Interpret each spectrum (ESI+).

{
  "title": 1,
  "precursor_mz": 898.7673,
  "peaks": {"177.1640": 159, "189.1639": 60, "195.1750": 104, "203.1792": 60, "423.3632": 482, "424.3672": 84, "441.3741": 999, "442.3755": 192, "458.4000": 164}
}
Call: Tentative composition C60H100NO4+. Another ion of the same compound would help confirm this. Confidence 0.73. It comes off at 875 s.
Fragment ions: m/z 177.1640 C13H21+; m/z 195.1750 C13H23O+; m/z 423.3632 C30H47O+; m/z 441.3741 C30H49O2+; m/z 458.4000 C30H52NO2+

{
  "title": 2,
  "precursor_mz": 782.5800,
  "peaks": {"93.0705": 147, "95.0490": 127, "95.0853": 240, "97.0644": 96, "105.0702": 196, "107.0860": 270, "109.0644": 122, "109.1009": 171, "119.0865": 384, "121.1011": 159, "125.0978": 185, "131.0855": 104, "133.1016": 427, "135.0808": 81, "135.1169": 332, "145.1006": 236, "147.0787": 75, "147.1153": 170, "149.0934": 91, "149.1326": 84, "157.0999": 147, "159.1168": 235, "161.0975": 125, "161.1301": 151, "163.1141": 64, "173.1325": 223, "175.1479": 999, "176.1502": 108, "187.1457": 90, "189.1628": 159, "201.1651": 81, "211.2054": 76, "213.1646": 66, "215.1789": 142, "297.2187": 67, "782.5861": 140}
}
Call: Small ions: 173.1325 C13H17+, 159.1168 C12H15+, 145.1006 C11H13+, 135.0808 C9H11O+, 131.0855 C10H11+, 119.0865 C9H11+, 109.1009 C8H13+, 107.0860 C8H11+, 105.0702 C8H9+, 95.0853 C7H11+, 93.0705 C7H9+. It comes off at 876 s.

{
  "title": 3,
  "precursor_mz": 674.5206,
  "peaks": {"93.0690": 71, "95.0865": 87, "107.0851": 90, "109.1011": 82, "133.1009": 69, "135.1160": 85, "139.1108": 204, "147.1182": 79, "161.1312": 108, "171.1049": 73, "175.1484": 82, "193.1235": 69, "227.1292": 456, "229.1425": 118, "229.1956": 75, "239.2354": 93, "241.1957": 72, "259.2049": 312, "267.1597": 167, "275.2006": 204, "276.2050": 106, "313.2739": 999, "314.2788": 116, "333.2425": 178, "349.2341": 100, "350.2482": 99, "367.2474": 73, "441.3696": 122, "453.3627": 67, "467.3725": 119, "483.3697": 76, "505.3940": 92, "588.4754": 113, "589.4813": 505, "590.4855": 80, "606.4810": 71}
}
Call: Small ions: 109.1011 C8H13+, 107.0851 C8H11+, 93.0690 C7H9+. It comes off at 877 s.

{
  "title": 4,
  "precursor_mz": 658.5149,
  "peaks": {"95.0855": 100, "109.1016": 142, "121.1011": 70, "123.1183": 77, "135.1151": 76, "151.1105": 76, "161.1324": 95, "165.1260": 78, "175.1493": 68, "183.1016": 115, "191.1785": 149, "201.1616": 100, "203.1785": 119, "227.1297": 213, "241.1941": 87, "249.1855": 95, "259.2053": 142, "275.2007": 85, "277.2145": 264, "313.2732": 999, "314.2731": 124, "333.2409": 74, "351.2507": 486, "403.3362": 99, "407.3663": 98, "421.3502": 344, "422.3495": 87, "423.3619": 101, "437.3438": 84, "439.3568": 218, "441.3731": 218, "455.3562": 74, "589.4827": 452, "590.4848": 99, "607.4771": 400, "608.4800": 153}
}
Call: Small ions: 109.1016 C8H13+, 95.0855 C7H11+. It comes off at 880 s.

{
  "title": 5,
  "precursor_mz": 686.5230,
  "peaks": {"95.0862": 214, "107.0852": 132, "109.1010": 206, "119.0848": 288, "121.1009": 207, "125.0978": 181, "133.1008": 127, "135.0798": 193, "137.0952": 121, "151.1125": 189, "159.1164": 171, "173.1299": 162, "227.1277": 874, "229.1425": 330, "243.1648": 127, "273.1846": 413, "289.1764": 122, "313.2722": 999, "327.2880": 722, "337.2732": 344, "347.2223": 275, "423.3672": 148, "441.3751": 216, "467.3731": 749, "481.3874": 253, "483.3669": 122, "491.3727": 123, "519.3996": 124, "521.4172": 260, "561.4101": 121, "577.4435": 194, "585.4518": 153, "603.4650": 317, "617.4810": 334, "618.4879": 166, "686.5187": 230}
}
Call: Ranked ion formulas (unconfirmed): C38H72NO9+ (score 0.62, explains 96%). The first would be C38H71NO9 as [M+H]+. If C38H72NO9+: fragments: 603.4650 C37H63O6+, 585.4518 C37H61O5+, 577.4435 C35H61O6+, 521.4172 C32H57O5+, 483.3669 C28H51O6+, 481.3874 C29H53O5+, 467.3731 C28H51O5+, 347.2223 C21H31O4+, 337.2732 C21H37O3+, 327.2880 C20H39O3+, 313.2722 C19H37O3+, 273.1846 C18H25O2+, 229.1425 C12H21O4+, 227.1277 C12H19O4+, 159.1164 C12H15+, 151.1125 C10H15O+, 137.0952 C9H13O+, 135.0798 C9H11O+, 119.0848 C9H11+, 109.1010 C8H13+, 107.0852 C8H11+, 95.0862 C7H11+. It comes off at 875 s.

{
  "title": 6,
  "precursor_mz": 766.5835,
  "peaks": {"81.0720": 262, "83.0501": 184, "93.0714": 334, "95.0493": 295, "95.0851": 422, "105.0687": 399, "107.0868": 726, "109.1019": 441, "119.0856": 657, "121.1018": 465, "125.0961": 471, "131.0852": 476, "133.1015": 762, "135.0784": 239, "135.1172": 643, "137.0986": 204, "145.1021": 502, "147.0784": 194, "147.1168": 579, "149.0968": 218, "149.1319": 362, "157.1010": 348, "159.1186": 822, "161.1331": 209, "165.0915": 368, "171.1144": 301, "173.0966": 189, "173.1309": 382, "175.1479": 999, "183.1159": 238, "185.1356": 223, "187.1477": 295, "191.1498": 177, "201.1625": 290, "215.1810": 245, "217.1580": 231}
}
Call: Small ions: 157.1010 C12H13+, 149.0968 C10H13O+, 147.1168 C11H15+, 145.1021 C11H13+, 131.0852 C10H11+, 119.0856 C9H11+, 109.1019 C8H13+, 95.0851 C7H11+, 95.0493 C6H7O+, 83.0501 C5H7O+. It comes off at 883 s.

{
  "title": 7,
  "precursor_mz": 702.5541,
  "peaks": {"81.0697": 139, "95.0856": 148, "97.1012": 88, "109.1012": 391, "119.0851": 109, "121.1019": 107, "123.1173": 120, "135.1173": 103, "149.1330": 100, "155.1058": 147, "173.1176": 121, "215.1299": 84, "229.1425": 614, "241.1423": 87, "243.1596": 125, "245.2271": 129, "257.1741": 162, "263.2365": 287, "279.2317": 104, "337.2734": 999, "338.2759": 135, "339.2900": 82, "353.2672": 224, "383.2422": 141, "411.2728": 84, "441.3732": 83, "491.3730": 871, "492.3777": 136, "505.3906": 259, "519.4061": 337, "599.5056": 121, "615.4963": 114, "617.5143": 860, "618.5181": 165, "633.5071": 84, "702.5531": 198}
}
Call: Tentative composition C39H76NO9+. It comes off at 874 s.
Fragment ions: m/z 81.0697 C6H9+; m/z 95.0856 C7H11+; m/z 97.1012 C7H13+; m/z 109.1012 C8H13+; m/z 119.0851 C9H11+; m/z 155.1058 C9H15O2+; m/z 173.1176 C9H17O3+; m/z 229.1425 C12H21O4+; m/z 241.1423 C13H21O4+; m/z 243.1596 C13H23O4+; m/z 245.2271 C18H29+; m/z 257.1741 C14H25O4+; m/z 263.2365 C18H31O+; m/z 279.2317 C18H31O2+; m/z 337.2734 C21H37O3+; m/z 339.2900 C21H39O3+; m/z 353.2672 C21H37O4+; m/z 383.2422 C21H35O6+; m/z 702.5531 C39H76NO9+ precursor

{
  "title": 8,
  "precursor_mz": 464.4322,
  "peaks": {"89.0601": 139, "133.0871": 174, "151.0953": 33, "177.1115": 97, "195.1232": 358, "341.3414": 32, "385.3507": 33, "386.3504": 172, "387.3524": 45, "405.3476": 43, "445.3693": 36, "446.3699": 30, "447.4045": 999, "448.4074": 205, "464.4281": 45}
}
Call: Mass differences fit NH3 to 447.4045. Small ions: 89.0601 C4H9O2+. It comes off at 885 s.

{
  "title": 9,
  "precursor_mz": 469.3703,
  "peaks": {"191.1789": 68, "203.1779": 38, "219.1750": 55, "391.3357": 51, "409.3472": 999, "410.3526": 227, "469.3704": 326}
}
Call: Likely formula C31H48O3 ([M+H]+, ion C31H49O3+). Confidence 0.88. It comes off at 885 s.
Chance of each structure for C31H48O3 [M+H]+: CC(=O)OC1CCC2(C)C3CC(=O)C4=C(CCC5(C)CCC(C)C(C)C45)C3(C)CCC2C1(C)C (0.07); CC(=O)OC1CCC2(C)C(CCC3(C)C4CCC5(C)CC(=O)C(C(C)C)=C5C4CCC32)C1(C)C (0.06); Methyl oleanonate, COC(=O)C12CCC(C)(C)CC1C1=CCC3C4(C)CCC(=O)C(C)(C)C4CCC3(C)C1(C)CC2 (0.06); not listed (0.81)
Fragment ions: m/z 219.1750 C15H23O+; m/z 391.3357 C29H43+ (C2H6O3 lost); m/z 409.3472 C29H45O+ (C2H4O2 lost); m/z 469.3704 C31H49O3+ precursor

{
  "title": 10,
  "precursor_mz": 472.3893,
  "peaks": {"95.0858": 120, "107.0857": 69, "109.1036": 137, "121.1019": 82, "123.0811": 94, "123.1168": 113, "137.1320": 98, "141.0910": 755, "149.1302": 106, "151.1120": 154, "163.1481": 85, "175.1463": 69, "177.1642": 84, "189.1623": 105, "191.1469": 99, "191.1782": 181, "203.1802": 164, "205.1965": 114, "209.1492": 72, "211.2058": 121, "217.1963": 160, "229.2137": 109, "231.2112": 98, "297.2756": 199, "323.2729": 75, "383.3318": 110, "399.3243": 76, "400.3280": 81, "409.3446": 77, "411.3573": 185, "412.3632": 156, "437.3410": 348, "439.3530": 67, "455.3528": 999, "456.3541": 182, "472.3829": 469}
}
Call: Tentative composition C31H51O3+. The selected precursor is its M+1 isotope peak. Confidence 0.73. It comes off at 896 s.

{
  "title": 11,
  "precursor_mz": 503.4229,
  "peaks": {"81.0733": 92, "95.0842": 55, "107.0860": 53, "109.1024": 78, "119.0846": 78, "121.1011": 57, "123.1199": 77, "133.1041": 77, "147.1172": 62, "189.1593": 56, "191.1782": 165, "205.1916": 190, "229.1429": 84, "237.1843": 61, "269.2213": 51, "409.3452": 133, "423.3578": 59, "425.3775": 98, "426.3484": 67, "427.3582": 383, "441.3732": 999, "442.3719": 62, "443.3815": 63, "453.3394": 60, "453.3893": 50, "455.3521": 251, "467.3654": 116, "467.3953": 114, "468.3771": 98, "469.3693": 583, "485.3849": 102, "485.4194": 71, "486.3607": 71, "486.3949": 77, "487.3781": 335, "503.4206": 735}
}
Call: Tentative composition C31H55N2O3+. Class: Prenol lipids. Confidence 0.83. It comes off at 893 s.
Fragment ions: m/z 107.0860 C8H11+; m/z 119.0846 C9H11+; m/z 147.1172 C11H15+; m/z 205.1916 C10H25N2O2+; m/z 237.1843 C15H25O2+; m/z 269.2213 C15H29N2O2+; m/z 409.3452 C29H45O+ (C2H10N2O2 lost); m/z 423.3578 C25H47N2O3+ (C6H8 lost); m/z 425.3775 C30H49O+ (CH6N2O2 lost); m/z 427.3582 C29H47O2+ (C2H8N2O lost); m/z 441.3732 C30H49O2+ (CH6N2O lost); m/z 485.3849 C31H51NO3+•; m/z 486.3949 C31H52NO3+ (NH3 lost); m/z 503.4206 C31H55N2O3+ precursor

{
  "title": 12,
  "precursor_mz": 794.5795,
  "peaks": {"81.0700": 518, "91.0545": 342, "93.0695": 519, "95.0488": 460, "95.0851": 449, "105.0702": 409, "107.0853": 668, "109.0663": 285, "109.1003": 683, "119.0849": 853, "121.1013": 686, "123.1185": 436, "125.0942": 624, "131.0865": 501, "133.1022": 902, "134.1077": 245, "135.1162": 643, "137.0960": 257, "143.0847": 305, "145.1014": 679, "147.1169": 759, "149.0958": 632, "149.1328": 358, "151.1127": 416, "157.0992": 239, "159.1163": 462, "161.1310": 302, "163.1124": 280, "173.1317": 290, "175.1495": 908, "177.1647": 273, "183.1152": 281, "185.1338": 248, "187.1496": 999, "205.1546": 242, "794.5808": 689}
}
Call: Small ions: 173.1317 C13H17+, 163.1124 C11H15O+, 159.1163 C12H15+, 151.1127 C10H15O+, 147.1169 C11H15+, 145.1014 C11H13+, 143.0847 C11H11+, 131.0865 C10H11+, 119.0849 C9H11+, 109.1003 C8H13+, 107.0853 C8H11+, 105.0702 C8H9+, 95.0851 C7H11+, 93.0695 C7H9+, 91.0545 C7H7+, 81.0700 C6H9+. Often a marker: 91.0545 (benzyl or tropylium); isomers are possible. It comes off at 881 s.

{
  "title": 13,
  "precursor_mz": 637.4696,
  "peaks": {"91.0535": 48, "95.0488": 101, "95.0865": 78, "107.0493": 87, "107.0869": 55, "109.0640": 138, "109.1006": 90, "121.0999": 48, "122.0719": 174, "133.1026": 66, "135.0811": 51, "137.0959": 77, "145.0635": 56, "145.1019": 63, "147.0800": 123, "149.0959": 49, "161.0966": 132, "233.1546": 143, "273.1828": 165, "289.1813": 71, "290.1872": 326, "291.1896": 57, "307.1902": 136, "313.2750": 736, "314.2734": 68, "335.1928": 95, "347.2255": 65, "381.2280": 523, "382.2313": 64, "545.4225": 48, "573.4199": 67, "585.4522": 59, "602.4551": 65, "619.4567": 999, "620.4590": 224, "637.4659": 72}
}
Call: Likely formula C37H64O8 ([M+H]+, ion C37H65O8+). Confidence 0.84. It comes off at 894 s.
Fragment ions: m/z 91.0535 C7H7+; m/z 95.0488 C6H7O+; m/z 107.0493 C7H7O+; m/z 109.0640 C7H9O+; m/z 109.1006 C8H13+; m/z 122.0719 C8H10O+•; m/z 135.0811 C9H11O+; m/z 137.0959 C9H13O+; m/z 145.1019 C11H13+; m/z 147.0800 C10H11O+; m/z 149.0959 C10H13O+; m/z 161.0966 C11H13O+; m/z 233.1546 C15H21O2+; m/z 289.1813 C18H25O3+; m/z 290.1872 C18H26O3+•; m/z 307.1902 C18H27O4+; m/z 313.2750 C19H37O3+; m/z 381.2280 C21H33O6+; m/z 545.4225 C34H57O5+ (C3H8O3 lost); m/z 619.4567 C37H63O7+ (H2O lost); m/z 637.4659 C37H65O8+ precursor

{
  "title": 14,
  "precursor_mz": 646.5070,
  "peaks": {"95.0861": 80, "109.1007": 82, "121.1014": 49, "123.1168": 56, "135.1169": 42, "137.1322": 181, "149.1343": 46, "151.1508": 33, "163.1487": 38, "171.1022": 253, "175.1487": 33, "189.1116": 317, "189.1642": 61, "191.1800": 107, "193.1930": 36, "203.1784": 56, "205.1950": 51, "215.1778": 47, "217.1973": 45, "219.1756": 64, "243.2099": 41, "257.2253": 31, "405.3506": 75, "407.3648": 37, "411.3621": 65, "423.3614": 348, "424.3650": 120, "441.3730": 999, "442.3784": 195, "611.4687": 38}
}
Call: Tentative composition C39H68NO6+. Confidence 0.63. It comes off at 895 s.
Fragment ions: m/z 95.0861 C7H11+; m/z 109.1007 C8H13+; m/z 137.1322 C10H17+; m/z 171.1022 C9H15O3+; m/z 189.1116 C9H17O4+; m/z 205.1950 C15H25+; m/z 219.1756 C15H23O+; m/z 243.2099 C18H27+; m/z 411.3621 C29H47O+; m/z 423.3614 C30H47O+; m/z 441.3730 C30H49O2+

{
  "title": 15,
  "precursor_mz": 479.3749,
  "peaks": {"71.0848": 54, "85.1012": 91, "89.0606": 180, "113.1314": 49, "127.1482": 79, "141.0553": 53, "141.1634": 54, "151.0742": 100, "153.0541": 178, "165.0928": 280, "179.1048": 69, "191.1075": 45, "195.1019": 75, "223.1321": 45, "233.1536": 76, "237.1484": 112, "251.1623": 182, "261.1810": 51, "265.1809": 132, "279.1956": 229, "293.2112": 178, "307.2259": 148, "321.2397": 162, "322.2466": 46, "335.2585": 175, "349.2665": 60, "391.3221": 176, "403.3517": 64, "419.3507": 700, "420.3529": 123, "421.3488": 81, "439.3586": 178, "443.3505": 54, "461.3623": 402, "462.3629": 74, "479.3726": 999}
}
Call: Likely formula C29H50O5 ([M+H]+, ion C29H51O5+). Confidence 0.81. It comes off at 882 s.
Fragment ions: m/z 71.0848 C5H11+; m/z 85.1012 C6H13+; m/z 127.1482 C9H19+; m/z 141.0553 C7H9O3+; m/z 141.1634 C10H21+; m/z 153.0541 C8H9O3+; m/z 191.1075 C12H15O2+; m/z 195.1019 C11H15O3+; m/z 223.1321 C13H19O3+; m/z 233.1536 C15H21O2+; m/z 237.1484 C14H21O3+; m/z 265.1809 C16H25O3+; m/z 279.1956 C17H27O3+; m/z 293.2112 C18H29O3+; m/z 307.2259 C19H31O3+; m/z 335.2585 C21H35O3+; m/z 391.3221 C25H43O3+ (C4H8O2 lost); m/z 419.3507 C27H47O3+ (C2H4O2 lost); m/z 443.3505 C29H47O3+ (2 H2O lost); m/z 461.3623 C29H49O4+ (H2O lost); m/z 479.3726 C29H51O5+ precursor

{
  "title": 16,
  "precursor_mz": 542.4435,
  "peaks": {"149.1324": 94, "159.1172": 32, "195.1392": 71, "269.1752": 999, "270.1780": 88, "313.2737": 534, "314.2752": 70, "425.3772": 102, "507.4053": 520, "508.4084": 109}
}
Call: Tentative composition C31H60NO6+. It comes off at 900 s.
Fragment ions: m/z 269.1752 C15H25O4+; m/z 313.2737 C19H37O3+; m/z 425.3772 C30H49O+; m/z 507.4053 C31H55O5+ (H2O + NH3 lost)

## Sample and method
Source given for the study: eudicotyledons
Mass spectrometer: Maxis II q-TOF
Preparation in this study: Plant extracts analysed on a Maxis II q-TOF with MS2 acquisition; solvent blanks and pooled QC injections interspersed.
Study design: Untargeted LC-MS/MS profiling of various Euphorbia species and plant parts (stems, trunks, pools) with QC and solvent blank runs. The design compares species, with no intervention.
Study: Various plant parts
